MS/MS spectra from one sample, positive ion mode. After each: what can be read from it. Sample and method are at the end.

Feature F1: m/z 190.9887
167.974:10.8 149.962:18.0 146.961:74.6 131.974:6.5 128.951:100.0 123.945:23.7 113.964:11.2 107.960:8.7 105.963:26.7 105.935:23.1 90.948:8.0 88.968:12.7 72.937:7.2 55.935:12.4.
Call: Reads as inorganic or metal-containing ion. Retention time: 0.3 min.

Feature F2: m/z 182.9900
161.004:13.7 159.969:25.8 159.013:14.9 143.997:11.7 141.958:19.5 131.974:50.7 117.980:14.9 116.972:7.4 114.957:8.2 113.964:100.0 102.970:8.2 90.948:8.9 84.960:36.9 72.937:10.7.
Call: Reads as inorganic or metal-containing ion. Retention time: 0.3 min.

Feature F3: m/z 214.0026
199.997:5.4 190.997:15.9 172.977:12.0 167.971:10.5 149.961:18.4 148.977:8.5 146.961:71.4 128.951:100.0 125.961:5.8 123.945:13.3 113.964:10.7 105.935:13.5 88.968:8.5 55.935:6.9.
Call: Reads as inorganic or metal-containing ion. Retention time: 0.3 min.

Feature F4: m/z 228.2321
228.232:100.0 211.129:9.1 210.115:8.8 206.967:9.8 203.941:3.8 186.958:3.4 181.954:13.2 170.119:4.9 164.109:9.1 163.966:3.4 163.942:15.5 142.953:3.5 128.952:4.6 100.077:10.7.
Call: Best ion formula, uncertain: C14H30NO+. This spectrum alone may not be enough to confirm it. Retention time: 0.3 min.

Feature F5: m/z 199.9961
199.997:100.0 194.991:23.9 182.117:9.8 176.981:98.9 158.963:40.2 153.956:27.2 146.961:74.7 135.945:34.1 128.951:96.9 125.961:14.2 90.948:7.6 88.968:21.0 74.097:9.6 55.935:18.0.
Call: Reads as inorganic or metal-containing ion. Retention time: 0.2 min.

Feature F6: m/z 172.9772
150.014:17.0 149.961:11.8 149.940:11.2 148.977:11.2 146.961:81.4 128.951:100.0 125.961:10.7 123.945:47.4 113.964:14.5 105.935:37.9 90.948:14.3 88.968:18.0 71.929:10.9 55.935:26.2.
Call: Reads as inorganic or metal-containing ion. Retention time: 0.3 min.

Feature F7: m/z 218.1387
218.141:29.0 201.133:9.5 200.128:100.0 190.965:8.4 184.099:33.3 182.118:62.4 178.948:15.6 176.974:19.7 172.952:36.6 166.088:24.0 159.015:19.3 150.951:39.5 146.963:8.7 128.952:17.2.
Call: Ion formula C10H20NO4+; adduct and structure open. A better scan would help confirm this. Retention time: 0.3 min.

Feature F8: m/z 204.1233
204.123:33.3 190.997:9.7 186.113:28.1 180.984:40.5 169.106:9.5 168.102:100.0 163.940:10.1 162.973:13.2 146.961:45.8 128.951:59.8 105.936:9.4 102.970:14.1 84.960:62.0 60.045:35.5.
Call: Best ion formula, uncertain: C9H18NO4+. Much of the strong signal is not assigned to this ion. Retention time: 0.3 min.

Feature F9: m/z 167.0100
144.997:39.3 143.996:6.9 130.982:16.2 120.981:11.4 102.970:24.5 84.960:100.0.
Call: Reads as inorganic or metal-containing ion. Retention time: 0.3 min.

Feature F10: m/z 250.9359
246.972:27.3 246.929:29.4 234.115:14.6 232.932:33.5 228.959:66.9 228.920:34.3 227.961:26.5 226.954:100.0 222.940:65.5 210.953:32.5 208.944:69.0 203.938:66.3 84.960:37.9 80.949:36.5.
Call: Reads as inorganic or metal-containing ion. Retention time: 0.2 min.

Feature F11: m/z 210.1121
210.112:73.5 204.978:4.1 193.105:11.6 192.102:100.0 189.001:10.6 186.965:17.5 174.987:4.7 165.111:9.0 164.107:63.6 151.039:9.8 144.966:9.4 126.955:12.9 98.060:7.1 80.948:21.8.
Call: C11H16NO3+; most likely C11H15NO3 as [M+H]+. No structure assigned. Retention time: 0.3 min.
Peaks:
210.112 = precursor
192.102 = C11H14NO2+ (H2O lost)
164.107 = C10H14NO+ (CH2O2 lost)
151.039 = C8H7O3+ (C3H9N lost)
98.060 = C5H8NO+

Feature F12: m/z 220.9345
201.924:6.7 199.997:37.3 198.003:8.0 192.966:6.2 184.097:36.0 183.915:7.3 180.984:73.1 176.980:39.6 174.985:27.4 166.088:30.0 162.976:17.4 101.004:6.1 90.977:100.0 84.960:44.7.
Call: Reads as inorganic or metal-containing ion. Retention time: 0.3 min.

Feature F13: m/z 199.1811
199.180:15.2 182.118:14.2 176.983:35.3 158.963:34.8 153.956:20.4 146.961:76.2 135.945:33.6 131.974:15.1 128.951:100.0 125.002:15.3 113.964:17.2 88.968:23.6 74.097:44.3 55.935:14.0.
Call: C11H23N2O+; most likely C11H22N2O as [M+H]+. No structure assigned. Much of the strong signal is not assigned to this ion. Retention time: 0.3 min.

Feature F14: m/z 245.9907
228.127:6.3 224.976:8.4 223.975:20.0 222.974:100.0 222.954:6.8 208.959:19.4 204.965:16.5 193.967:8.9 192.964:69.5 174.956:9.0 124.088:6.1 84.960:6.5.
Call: Reads as inorganic or metal-containing ion. Retention time: 0.3 min.

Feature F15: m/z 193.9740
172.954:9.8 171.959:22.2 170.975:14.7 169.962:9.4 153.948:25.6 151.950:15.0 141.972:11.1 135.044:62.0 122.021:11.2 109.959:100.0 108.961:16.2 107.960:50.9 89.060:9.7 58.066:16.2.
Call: Reads as inorganic or metal-containing ion. Retention time: 0.2 min.

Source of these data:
MS platform: Q Exactive
Preparation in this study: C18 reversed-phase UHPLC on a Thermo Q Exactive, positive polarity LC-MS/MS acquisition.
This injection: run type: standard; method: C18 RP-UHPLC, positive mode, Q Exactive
Title: ONR HumanStudy
Keywords: Sleep
